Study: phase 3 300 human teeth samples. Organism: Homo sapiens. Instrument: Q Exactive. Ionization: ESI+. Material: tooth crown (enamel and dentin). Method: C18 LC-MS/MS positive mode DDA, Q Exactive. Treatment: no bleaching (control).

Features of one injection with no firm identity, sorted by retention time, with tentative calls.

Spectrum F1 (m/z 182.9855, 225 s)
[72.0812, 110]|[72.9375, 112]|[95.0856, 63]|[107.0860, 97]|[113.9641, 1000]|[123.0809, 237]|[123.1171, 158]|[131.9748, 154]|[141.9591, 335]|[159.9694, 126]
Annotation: Likely iron adduct ion: FeC5H7N2O2+.

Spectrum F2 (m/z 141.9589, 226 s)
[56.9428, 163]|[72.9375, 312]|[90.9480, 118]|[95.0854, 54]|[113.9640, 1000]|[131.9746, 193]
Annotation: Likely inorganic or metal-containing ion.

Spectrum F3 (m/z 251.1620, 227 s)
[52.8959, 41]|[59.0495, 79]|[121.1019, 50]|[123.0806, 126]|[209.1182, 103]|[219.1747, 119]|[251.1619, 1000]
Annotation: Best ion formula, uncertain: C13H24NaO3+. A better scan would help confirm this.
